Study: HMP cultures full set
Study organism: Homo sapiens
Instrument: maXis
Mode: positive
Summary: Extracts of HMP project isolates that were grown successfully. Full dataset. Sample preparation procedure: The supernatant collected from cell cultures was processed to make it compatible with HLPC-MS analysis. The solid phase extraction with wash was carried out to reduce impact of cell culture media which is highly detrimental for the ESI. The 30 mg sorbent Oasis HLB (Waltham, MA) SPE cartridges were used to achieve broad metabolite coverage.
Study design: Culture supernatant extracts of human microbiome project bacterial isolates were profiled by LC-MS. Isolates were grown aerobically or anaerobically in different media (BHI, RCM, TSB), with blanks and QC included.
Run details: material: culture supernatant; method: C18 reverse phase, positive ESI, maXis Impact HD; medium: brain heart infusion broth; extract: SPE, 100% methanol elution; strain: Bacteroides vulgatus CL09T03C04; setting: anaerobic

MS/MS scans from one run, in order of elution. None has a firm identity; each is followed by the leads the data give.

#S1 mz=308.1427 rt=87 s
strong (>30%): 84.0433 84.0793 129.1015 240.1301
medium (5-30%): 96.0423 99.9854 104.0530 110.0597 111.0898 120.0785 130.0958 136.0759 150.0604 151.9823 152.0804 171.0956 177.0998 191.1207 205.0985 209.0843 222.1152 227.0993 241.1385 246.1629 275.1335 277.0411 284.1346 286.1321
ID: Fragments with one fitting formula: 136.0759 C8H10NO+, 84.0793 C5H10N+. Possible markers: 84.0793 (lysine or pipecolate immonium). Ranked ion formulas (unconfirmed): C15H22N3O2S+, score 0.28.

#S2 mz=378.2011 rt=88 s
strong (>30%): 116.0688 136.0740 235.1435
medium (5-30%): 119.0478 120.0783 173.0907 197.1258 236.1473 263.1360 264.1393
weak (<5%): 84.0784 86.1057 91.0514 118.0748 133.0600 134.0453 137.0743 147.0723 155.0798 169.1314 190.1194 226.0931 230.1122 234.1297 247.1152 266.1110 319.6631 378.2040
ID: Ion C19H28N3O5+, likely [M+H]+ of C19H27N3O5; structure open.

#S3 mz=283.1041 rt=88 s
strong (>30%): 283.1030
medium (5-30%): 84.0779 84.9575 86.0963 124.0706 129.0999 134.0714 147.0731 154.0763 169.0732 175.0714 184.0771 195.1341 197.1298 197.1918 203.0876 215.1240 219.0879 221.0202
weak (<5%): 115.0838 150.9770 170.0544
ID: Losses from the precursor: CH2O2 + H2O to 219.0879. Fragments with one fitting formula: 170.0544 C6H8N3O3+, 86.0963 C5H12N+. Possible markers: 86.0963 (leucine or isoleucine immonium).

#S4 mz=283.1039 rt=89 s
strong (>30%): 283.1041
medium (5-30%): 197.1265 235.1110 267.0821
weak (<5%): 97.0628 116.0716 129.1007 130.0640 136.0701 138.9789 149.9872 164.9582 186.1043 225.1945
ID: Composition C14H16N2NaO3+; not identified further. Another ion of the same compound would help confirm this.

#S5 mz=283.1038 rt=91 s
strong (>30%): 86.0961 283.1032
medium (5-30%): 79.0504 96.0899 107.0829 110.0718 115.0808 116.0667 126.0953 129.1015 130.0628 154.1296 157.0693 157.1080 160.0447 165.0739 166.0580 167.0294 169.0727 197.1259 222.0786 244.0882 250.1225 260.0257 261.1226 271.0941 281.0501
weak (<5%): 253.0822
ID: Best ion formula, uncertain: C14H16N2NaO3+. Another ion of the same compound would help confirm this.

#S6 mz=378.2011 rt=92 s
strong (>30%): 116.0685 136.0738 235.1436 [C13H19N2O2+]
medium (5-30%): 117.0727 120.0778 137.0771 236.1476 263.1354 280.0958
weak (<5%): 91.0501 98.0587 118.0633 119.0510 157.0807 173.0934 190.1262 196.0587 197.1213 201.1049 215.1565 230.1097 234.1316 261.1085 264.1320 269.0493 281.1018 315.0624 355.0916
ID: Tentatively Tyr-Val-Pro, CC(C)C(NC(=O)C(N)Cc1ccc(O)cc1)C(=O)N1CCCC1C(=O)O or a related isomer (C19H27N3O5, [M+H]+). Likely class: Carboxylic acids and derivatives. (p = 0.68).
Candidates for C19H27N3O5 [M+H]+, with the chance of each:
  Tyr-Val-Pro, CC(C)C(NC(=O)C(N)Cc1ccc(O)cc1)C(=O)N1CCCC1C(=O)O: 68%
  Val-Tyr-Pro, CC(C)C(N)C(=O)NC(Cc1ccc(O)cc1)C(=O)N1CCCC1C(=O)O: 12%
  not listed: 20%

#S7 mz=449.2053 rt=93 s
strong (>30%): 104.0506 116.0694 [C5H10NO2+] 130.0827 185.0897 203.1006 [C8H15N2O4+] 247.1090 [C10H19N2O3S+] 316.1302
medium (5-30%): 86.0583 86.0991 106.0464 112.0731 113.0731 141.0652 [C6H9N2O2+] 157.0971 [C7H13N2O2+] 159.0734 175.1062 [C7H15N2O3+] 176.1128 186.0941 199.1054 248.1126 261.1410 [C15H21N2S+] 272.1080 [C16H18NOS+] 273.1140 [C13H21O4S+] 317.1307 318.1262 334.1385 [C16H20N3O5+] 387.1627 449.2052 [C18H33N4O7S+ (precursor)]
ID: Best ion formula, uncertain: C18H33N4O7S+. Likely class: Carboxylic acids and derivatives. (p = 0.84)

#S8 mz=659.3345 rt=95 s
strong (>30%): 659.3345 [C27H47N8O11+ (precursor)]
medium (5-30%): 84.0434 [C4H6NO+] 86.0952 [C5H12N+] 87.0535 101.0707 [C4H9N2O+] 129.0985 143.1175 [C7H15N2O+] 157.0913 171.1114 [C8H15N2O2+] 181.0603 [C8H9N2O3+] 183.1056 209.0572 214.1137 241.0807 243.1021 [C15H15O3+] 258.1080 259.0850 [C17H11N2O+] 259.1428 [C15H19N2O2+] 260.1004 355.1278 384.2218 390.1607 [C14H24N5O8+] 495.2502 496.2497 512.2805 513.2874 642.3215
weak (<5%): 197.1625
ID: Best ion formula, uncertain: C27H47N8O11+. A better scan would help confirm this. (p = 0.67)

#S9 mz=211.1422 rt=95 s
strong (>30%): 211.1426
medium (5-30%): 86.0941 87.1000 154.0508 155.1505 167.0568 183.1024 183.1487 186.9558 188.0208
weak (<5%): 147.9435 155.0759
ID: Composition C11H19N2O2+; not identified further. A better scan would help confirm this.

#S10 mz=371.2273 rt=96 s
strong (>30%): 84.0796 [C5H10N+] 129.1016 [C6H13N2O+] 240.1326 [C11H18N3O3+] 371.2274 [C17H31N4O5+ (precursor)]
medium (5-30%): 84.0427 86.0962 [C5H12N+] 99.0881 130.0826 155.0769 187.1049 220.0067 222.1222 [C11H16N3O2+] 223.1041 [C6H15N4O5+] 229.1570 258.1394 302.1528 321.1529 347.1098
weak (<5%): 111.0889 114.1139 139.0526 [C11H7+] 147.1225 [C5H15N4O+] 160.0905 179.1182 [C10H15N2O+] 180.0921 235.0884 311.0705 353.2231
ID: Best ion formula, uncertain: C17H31N4O5+. A better scan would help confirm this. (p = 0.84)

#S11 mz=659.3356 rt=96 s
strong (>30%): 659.3339 [C27H47N8O11+ (precursor)]
medium (5-30%): 87.0539 129.0994 130.0525 [C8H6N2+•] 130.1052 132.0773 [C4H10N3O2+] 171.1238 [C7H15N4O+] 209.0501 [C4H9N4O6+] 226.0808 [C9H12N3O4+] 243.1072 258.1041 [C5H16N5O7+] 259.0949 270.1754 [C8H24N5O5+] 293.0696 297.0692 314.0936 373.1342 [C14H21N4O8+] 384.2236 390.1640 [C19H24N3O6+] 400.1699 [C17H26N3O8+] 409.1744 489.2259 495.2567 512.2825 546.2421 642.3003 657.3214
weak (<5%): 391.1613
ID: Ion C27H47N8O11+, likely [M+H]+ of C27H46N8O11; structure open. Likely class: Polypeptides. A better scan would help confirm this. (p = 0.83)

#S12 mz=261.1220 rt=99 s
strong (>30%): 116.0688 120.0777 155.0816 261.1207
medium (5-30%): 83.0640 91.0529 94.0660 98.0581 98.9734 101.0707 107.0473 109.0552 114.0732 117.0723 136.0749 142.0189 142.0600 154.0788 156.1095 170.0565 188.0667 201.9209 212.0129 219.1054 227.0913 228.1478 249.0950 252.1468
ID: Composition C14H17N2O3+; not identified further. A better scan would help confirm this.

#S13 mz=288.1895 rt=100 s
strong (>30%): 86.0958 [C5H12N+] 143.1185 [C7H15N2O+] 171.1111 [C8H15N2O2+]
medium (5-30%): 75.0546 [C2H7N2O+] 99.0898 102.0544 [C4H8NO2+] 106.0506 [C3H8NO3+] 110.0701 [C5H8N3+] 114.0490 118.0845 120.0796 128.1051 130.1023 136.0751 [C8H10NO+] 137.1150 172.0269 216.1075 217.1363 219.0252 227.1313 228.1033 229.1510 242.1804 243.1510 249.1213 255.2854 267.1351 273.1313
ID: Ion C13H26N3O4+, likely [M+H]+ of C13H25N3O4; structure open. A better scan would help confirm this. (p = 0.89).
Candidates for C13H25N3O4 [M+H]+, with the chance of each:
  Gly-Ile-Val, CCC(C)C(NC(=O)CN)C(=O)NC(C(=O)O)C(C)C: 22%
  Gly-Leu-Val, CC(C)CC(NC(=O)CN)C(=O)NC(C(=O)O)C(C)C: 7%
  not listed: 71%

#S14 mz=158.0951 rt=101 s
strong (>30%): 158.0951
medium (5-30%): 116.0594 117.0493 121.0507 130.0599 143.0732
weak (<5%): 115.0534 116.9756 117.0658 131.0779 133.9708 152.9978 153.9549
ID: Best ion formula, uncertain: C11H12N+. A better scan would help confirm this.

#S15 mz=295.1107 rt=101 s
strong (>30%): 136.0751 [C8H10NO+] 247.1056 [C13H15N2O3+ (loss of CH4S)]
medium (5-30%): 85.0379 86.0587 [C4H8NO+] 86.0937 91.0543 [C7H7+] 92.0575 107.0471 113.0310 119.0462 129.0978 132.0980 137.0548 137.0775 141.0678 146.0601 [C9H8NO+] 147.0431 [C9H7O2+] 163.0857 [C9H11N2O+] 166.0844 173.0882 178.0559 219.1136 [C12H15N2O2+ (loss of C2H4OS)] 226.1265 248.1097 255.1135 267.1173 [C13H19N2O2S+ (loss of CO)] 293.1481 295.1108 [C14H19N2O3S+ (precursor)]
ID: Best ion formula, uncertain: C14H19N2O3S+. A better scan would help confirm this. (p = 0.70).
Candidates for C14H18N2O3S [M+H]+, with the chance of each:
  CSCCC1NC(=O)C(Cc2ccc(O)cc2)NC1=O: 30%
  not listed: 70%

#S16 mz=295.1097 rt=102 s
strong (>30%): 136.0746 [C8H10NO+] 247.1060 [C13H15N2O3+ (loss of CH4S)]
medium (5-30%): 84.0442 [C4H6NO+] 85.0391 [C3H5N2O+] 91.0472 107.0472 110.0644 119.0497 [C8H7O+] 127.0448 137.0739 [C4H13N2OS+] 146.0577 147.0417 174.0532 [C10H8NO2+] 219.1085 248.1088 288.1311 295.1062
weak (<5%): 92.0563 121.0629 134.0551 135.0623 140.0753 142.0137 156.0825 [C8H14NS+] 166.0639 [C12H8N+] 202.1486 222.0940 223.0952
ID: Best ion formula, uncertain: C14H19N2O3S+. A better scan would help confirm this. (p = 0.65).
Candidates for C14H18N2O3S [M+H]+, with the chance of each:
  CSCCC1NC(=O)C(Cc2ccc(O)cc2)NC1=O: 30%
  not listed: 70%

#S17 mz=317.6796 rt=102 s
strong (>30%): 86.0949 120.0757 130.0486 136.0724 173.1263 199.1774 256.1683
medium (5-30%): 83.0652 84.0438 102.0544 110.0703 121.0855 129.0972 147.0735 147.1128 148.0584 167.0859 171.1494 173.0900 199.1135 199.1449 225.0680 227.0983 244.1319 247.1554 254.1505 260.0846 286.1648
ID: Fragments with one fitting formula: 102.0544 C4H8NO2+, 86.0949 C5H12N+, 84.0438 C4H6NO+. Possible markers: 86.0949 (leucine or isoleucine immonium), 84.0438 (glutamate or glutamine fragment).

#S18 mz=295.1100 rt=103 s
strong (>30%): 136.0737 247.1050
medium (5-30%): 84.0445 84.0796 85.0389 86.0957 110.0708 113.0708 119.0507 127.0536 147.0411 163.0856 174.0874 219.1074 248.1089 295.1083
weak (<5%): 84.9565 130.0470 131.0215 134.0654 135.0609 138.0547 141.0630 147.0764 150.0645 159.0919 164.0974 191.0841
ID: Best ion formula, uncertain: C14H19N2O3S+. A better scan would help confirm this. Much of the strong signal is not assigned to this ion.

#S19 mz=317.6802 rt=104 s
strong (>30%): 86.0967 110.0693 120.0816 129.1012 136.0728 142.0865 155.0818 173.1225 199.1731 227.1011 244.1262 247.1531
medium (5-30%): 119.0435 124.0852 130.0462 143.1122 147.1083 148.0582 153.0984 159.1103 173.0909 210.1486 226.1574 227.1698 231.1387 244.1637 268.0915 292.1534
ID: Fragments with one fitting formula: 86.0967 C5H12N+. Possible markers: 86.0967 (leucine or isoleucine immonium).
